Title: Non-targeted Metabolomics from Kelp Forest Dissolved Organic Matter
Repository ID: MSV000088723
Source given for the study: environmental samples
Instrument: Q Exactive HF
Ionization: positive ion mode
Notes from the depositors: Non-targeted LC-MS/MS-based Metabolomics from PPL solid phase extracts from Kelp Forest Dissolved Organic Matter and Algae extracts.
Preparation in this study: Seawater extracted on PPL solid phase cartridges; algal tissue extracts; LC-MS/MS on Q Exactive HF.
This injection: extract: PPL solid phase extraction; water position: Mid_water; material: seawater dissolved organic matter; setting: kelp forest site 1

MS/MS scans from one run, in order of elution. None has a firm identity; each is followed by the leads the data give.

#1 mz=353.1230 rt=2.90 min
74.0969 943
109.0654 415 C7H9O+
131.0858 498 C10H11+
143.0855 442 C11H11+
149.0599 385 C9H9O2+
157.1014 574 C12H13+
159.0805 424 C11H11O+
161.0598 392 C10H9O2+
161.0963 457 C11H13O+
171.0806 450 C12H11O+
171.1175 420 C13H15+
173.0959 641 C12H13O+
175.0755 582 C11H11O2+
185.0963 403 C13H13O+
187.0757 510 C12H11O2+
187.1120 473 C13H15O+
201.0906 739
205.0865 454 C12H13O3+
215.1061 629
216.8961 999
217.0857 454 C13H13O3+
229.0866 506 C14H13O3+
243.1015 568 C15H15O3+
247.0979 453 C14H15O4+
261.1172 431
271.0980 394 C16H15O4+ (loss of CH6O4)
289.1073 638 C16H17O5+ (loss of CH2O2 + H2O)
293.1109 471
303.1342 504
307.1227 632
317.1061 464
321.1068 422
321.1457 704
335.1205 887
335.1612 559
353.1267 938 C17H21O8+ precursor
Assignment: Best ion formula, uncertain: C17H21O8+. Another ion of the same compound would help confirm this. Confidence 0.77.

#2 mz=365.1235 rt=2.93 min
74.0972 386
143.0859 327 C11H11+
157.1015 307 C12H13+
159.0808 367 C11H11O+
163.0755 339 C10H11O2+
171.0804 302 C12H11O+
171.1174 343 C13H15+
173.0972 335 C12H13O+
182.0452 470
185.0969 425 C13H13O+
187.0755 328 C12H11O2+
187.1124 326 C13H15O+
189.0552 298 C11H9O3+
196.0606 444
199.0759 310 C13H11O2+
199.1115 308 C14H15O+
201.0906 306
203.0704 307 C12H11O3+
213.0909 405 C14H13O2+
215.1073 389 C14H15O2+
231.1025 404 C14H15O3+
241.0872 394 C15H13O3+
245.1195 354
255.1025 494 C16H15O3+
257.1178 307 C16H17O3+
259.0993 467
273.1141 520
287.0952 402
301.1092 539
305.1093 382
319.1223 519
333.1068 308
333.1447 558
347.1162 686
347.1650 590
365.1284 999 C18H21O8+ precursor
Assignment: C18H21O8+; most likely C18H20O8 as [M+H]+. No structure assigned. Confidence 0.83.

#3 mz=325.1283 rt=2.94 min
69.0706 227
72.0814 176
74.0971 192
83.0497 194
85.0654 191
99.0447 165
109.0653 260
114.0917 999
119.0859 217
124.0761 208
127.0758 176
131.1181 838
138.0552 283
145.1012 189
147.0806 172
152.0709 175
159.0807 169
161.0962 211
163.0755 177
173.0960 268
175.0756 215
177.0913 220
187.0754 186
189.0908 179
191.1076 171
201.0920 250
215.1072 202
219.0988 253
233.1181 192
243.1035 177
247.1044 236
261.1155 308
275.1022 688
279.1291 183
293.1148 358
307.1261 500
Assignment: C16H21O7+; most likely C16H20O7 as [M+H]+. No structure assigned.

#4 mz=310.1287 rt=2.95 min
74.0971 548 C4H12N+
84.0815 136 C5H10N+
107.0862 107 C8H11+
110.0605 133 C6H8NO+
124.0756 110 C7H10NO+
133.1014 132 C10H13+
136.0753 108 C8H10NO+
138.0914 143 C8H12NO+
147.0797 120
164.0713 142 C9H10NO2+
175.0752 126 C11H11O2+
175.1123 119 C12H15O+
177.0917 140 C11H13O2+
190.0865 169 C11H12NO2+
203.1070 106 C13H15O2+
204.0673 119
204.1016 318 C12H14NO2+
208.1188 468
218.0829 244
218.1180 134 C13H16NO2+ (loss of C2H4O4)
232.0619 119 C12H10NO4+ (loss of C3H10O2)
232.0963 409
236.0932 122 C12H14NO4+ (loss of C3H6O2)
236.1644 177
246.1138 318 C14H16NO3+ (loss of CH2O2 + H2O)
250.1070 216
260.0913 161
264.0933 130
264.1243 313 C14H18NO4+ (loss of CH2O2)
274.0733 153
274.1078 145 C15H16NO4+ (loss of 2 H2O)
278.1028 242 C14H16NO5+ (loss of CH4O)
291.9959 202
292.0828 208
292.1183 999 C15H18NO5+ (loss of H2O)
310.1306 741 C15H20NO6+ precursor
Assignment: C15H20NO6+; most likely C15H19NO6 as [M+H]+. No structure assigned. Confidence 0.84.

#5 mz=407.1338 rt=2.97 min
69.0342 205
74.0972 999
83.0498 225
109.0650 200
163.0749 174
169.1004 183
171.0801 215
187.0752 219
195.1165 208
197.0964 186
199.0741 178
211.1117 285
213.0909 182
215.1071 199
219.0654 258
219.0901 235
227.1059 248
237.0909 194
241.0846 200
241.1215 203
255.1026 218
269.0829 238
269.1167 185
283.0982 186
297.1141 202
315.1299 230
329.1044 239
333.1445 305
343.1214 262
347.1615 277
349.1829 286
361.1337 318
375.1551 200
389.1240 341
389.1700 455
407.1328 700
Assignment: C20H23O9+; most likely C20H22O9 as [M+H]+. No structure assigned.

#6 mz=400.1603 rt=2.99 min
57.0707 111 C4H9+
74.0971 999 C4H12N+
95.0496 25
95.0862 27
99.0443 40 C5H7O2+
102.0553 26
109.0653 30
111.0443 26
121.0647 28
124.0756 31
126.0552 35
138.0551 29
155.0851 29
160.0754 27
167.1968 29
173.0963 34
175.0754 28
187.1116 26
189.0920 53 C12H13O2+
194.0834 26
199.1129 27
203.1074 38
217.1206 33
229.1238 31
231.1007 29
245.1165 37
263.9896 27
273.1117 36
301.1081 36
319.1193 47 C17H19O6+ (loss of CH7NO3)
329.1026 36
336.1085 31
337.1274 62
347.1122 43
364.1417 28
365.1232 50 C18H21O8+ (loss of H2O + NH3)
Assignment: Best ion formula, uncertain: C18H26NO9+. Confidence 0.73.

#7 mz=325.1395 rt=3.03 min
69.0340 240 C4H5O+
69.0706 178 C5H9+
74.0971 327 C4H12N+
81.0341 188 C5H5O+
81.0704 203 C6H9+
109.0652 259 C7H9O+
114.0917 999 C6H12NO+
119.0859 215 C9H11+
127.0756 199 C7H11O2+
131.1180 945 C6H15N2O+
145.1013 212 C11H13+
159.0802 263 C11H11O+
161.0963 195 C11H13O+
163.0759 216 C10H11O2+
173.0963 312 C12H13O+
175.0754 220 C11H11O2+
175.1114 225 C12H15O+
177.0909 261 C11H13O2+
187.0756 189 C12H11O2+
189.0912 218 C12H13O2+
191.0815 676 C10H11N2O2+
191.1071 201 C12H15O2+
201.0903 277
215.1064 193 C14H15O2+
219.0651 193 C12H11O4+
219.1019 202 C13H15O3+
233.0836 211
247.1013 194
257.1863 184
261.1146 252
265.1163 226
275.1028 424 C14H15N2O4+ (loss of CH6O2)
279.1308 372
289.1119 181
293.1150 278 C14H17N2O5+ (loss of CH4O)
307.1275 528
Assignment: Best ion formula, uncertain: C15H21N2O6+. Confidence 0.64.

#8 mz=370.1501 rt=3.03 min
57.0706 89 C4H9+
70.0656 44 C4H8N+
74.0970 999 C4H12N+
93.0700 39
95.0494 40 C6H7O+
98.0603 47 C5H8NO+
99.0443 41 C5H7O2+
105.0701 41 C8H9+
107.0860 47 C8H11+
111.0440 46 C6H7O2+
119.0853 44 C9H11+
177.0907 44 C11H13O2+
189.0898 43
190.0861 42 C11H12NO2+
218.7999 130
243.1021 52 C15H15O3+
248.0916 39
260.0916 44 C14H14NO4+
262.1102 39
264.0879 57 C13H14NO5+
264.1218 44
274.1108 39
278.1040 82 C14H16NO5+ (loss of C3H8O3)
278.1386 45 C15H20NO4+ (loss of C2H4O4)
289.1078 68 C16H17O5+ (loss of CH7NO3)
292.1181 39
306.1017 41
307.1175 47
320.1133 38
324.1421 50
334.1283 48
335.1124 68
352.0977 64
352.1394 88 C17H22NO7+ (loss of H2O)
353.1221 55
370.1528 53 C17H24NO8+ precursor
Assignment: Best ion formula, uncertain: C17H24NO8+. Confidence 0.79.

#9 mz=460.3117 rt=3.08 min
57.0705 24
69.9925 10
73.0654 20
74.0970 296
87.0445 49 C4H7O2+
89.0602 999 C4H9O2+
107.0706 14
130.0867 15
131.0706 20
133.0860 568 C6H13O3+
167.0709 13
177.1121 150 C8H17O4+
218.9697 44
221.1385 23
225.0889 16
246.2228 13
303.3213 12
371.2318 18
415.2534 31
Assignment: Best ion formula, uncertain: C20H46NO10+. Confidence 0.57.

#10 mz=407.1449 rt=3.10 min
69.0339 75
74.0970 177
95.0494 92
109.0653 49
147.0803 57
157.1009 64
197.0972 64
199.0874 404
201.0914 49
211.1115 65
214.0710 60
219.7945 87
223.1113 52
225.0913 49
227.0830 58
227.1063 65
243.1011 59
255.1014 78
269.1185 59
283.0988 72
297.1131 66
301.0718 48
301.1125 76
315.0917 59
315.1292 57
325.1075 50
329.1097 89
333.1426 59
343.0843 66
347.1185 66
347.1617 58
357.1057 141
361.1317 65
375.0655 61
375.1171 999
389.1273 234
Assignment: Best ion formula, uncertain: C19H23N2O8+. Another ion of the same compound would help confirm this.

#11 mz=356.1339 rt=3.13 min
57.0704 113 C4H9+
59.0498 48 C3H7O+
69.0705 235 C5H9+
70.0656 59 C4H8N+
74.0971 999 C4H12N+
101.0602 189 C5H9O2+
109.0651 57 C7H9O+
110.0598 54 C6H8NO+
123.1167 65 C9H15+
124.1123 96 C8H14N+
130.0862 82 C6H12NO2+
135.0797 57
136.0761 50 C8H10NO+
173.0957 52 C12H13O+
175.0751 63 C11H11O2+
189.0905 59
203.1066 72 C13H15O2+
218.0824 52 C12H12NO3+
228.1591 118
232.1010 54
236.0904 51
250.1072 65 C13H16NO4+
260.0925 73 C14H14NO4+ (loss of C2H8O4)
270.2061 366
275.1274 71
288.2156 153
292.1193 75 C15H18NO5+ (loss of CH2O2 + H2O)
293.1007 56
296.1131 87 C14H18NO6+ (loss of C2H4O2)
303.1223 59
306.0979 70 C15H16NO6+ (loss of CH6O2)
320.1487 54
321.0953 69
324.1063 57
338.1241 108 C16H20NO7+ (loss of H2O)
339.1458 57
Assignment: Best ion formula, uncertain: C16H22NO8+. Confidence 0.85.

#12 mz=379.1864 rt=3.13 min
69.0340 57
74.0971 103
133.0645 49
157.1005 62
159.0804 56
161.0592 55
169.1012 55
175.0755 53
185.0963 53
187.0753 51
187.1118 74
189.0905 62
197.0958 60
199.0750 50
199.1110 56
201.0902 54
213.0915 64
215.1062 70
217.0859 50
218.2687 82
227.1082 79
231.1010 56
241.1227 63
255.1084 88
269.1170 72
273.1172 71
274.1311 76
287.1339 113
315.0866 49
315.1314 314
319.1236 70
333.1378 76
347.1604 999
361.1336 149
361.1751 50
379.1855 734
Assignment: Neutral losses: CH4O to 347.1604. Low-mass fragments fit 69.0340 C4H5O+.

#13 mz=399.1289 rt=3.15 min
74.0970 999
75.1004 123
83.0497 163 C5H7O+
95.0494 115 C6H7O+
131.0855 115 C10H11+
135.0802 100 C9H11O+
147.0801 114 C10H11O+
149.0595 102 C9H9O2+
149.0965 95 C10H13O+
153.0542 99 C8H9O3+
159.0803 136 C11H11O+
161.0590 97
161.0964 102 C11H13O+
165.0550 103 C9H9O3+
165.0915 114 C10H13O2+
173.0962 115 C12H13O+
175.0747 112
187.0753 95 C12H11O2+
189.0908 151 C12H13O2+
191.0703 164 C11H11O3+
199.0753 108 C13H11O2+
201.0910 140 C13H13O2+
203.0695 143
205.0858 112 C12H13O3+
215.1069 135 C14H15O2+
217.0865 96 C13H13O3+
229.0858 141 C14H13O3+
231.1017 131 C14H15O3+
243.0649 102
257.0821 135 C15H13O4+
271.0972 106 C16H15O4+
275.0923 116 C15H15O5+
289.1101 103
293.1036 94 C15H17O6+
303.0870 147 C16H15O6+ (loss of C2H8O4)
335.1127 103 C17H19O7+ (loss of CH2O2 + H2O)
Assignment: C18H23O10+; most likely C18H22O10 as [M+H]+. No structure assigned. This scan alone may not settle the call. Confidence 0.71.

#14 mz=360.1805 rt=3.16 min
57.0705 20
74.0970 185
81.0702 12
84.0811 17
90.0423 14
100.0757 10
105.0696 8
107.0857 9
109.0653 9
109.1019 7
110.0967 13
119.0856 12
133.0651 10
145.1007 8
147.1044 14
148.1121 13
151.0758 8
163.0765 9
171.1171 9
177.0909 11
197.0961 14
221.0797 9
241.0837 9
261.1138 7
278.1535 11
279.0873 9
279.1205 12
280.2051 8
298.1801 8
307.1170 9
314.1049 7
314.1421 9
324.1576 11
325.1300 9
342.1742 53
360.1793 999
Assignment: Formula candidates: C20H26NO5+ (67% of fragment height). Under C20H26NO5+: fragments: 298.1801 C19H24NO2+, 197.0961 C14H13O+, 177.0909 C11H13O2+, 171.1171 C13H15+, 163.0765 C10H11O2+, 151.0758 C9H11O2+, 148.1121 C10H14N+, 145.1007 C11H13+, 133.0651 C9H9O+, 119.0856 C9H11+, 110.0967 C7H12N+, 109.0653 C7H9O+, 107.0857 C8H11+, 105.0696 C8H9+, 100.0757 C5H10NO+, 84.0811 C5H10N+, 81.0702 C6H9+, 74.0970 C4H12N+, 57.0705 C4H9+.

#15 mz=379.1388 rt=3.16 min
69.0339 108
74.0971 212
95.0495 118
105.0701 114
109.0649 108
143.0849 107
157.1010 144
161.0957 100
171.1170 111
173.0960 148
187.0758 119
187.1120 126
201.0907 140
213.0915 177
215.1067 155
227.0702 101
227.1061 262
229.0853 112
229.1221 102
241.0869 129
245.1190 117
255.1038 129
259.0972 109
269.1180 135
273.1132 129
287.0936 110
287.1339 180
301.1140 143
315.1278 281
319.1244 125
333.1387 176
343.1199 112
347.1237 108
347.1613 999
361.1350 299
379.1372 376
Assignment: C19H23O8+; most likely C19H22O8 as [M+H]+. No structure assigned.

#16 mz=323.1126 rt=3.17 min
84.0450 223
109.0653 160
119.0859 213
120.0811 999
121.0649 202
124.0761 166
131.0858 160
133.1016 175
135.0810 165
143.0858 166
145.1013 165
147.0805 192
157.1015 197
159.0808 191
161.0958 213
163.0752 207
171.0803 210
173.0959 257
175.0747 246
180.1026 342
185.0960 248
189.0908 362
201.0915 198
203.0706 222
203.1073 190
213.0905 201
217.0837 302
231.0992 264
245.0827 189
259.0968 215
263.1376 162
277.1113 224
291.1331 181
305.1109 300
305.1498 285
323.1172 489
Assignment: Neutral losses: CH2O2 + H2O to 259.0968, C6H8O6 to 147.0805. Low-mass fragments fit 157.1015 C12H13+, 147.0805 C10H11O+, 145.1013 C11H13+, 143.0858 C11H11+, 135.0810 C9H11O+, 133.1016 C10H13+, 131.0858 C10H11+, 124.0761 C7H10NO+, 121.0649 C8H9O+, 120.0811 C8H10N+, 119.0859 C9H11+, 109.0653 C7H9O+, 84.0450 C4H6NO+. Often a marker: 120.0811 (phenylalanine immonium), 84.0450 (glutamate or glutamine fragment); isomers are possible.
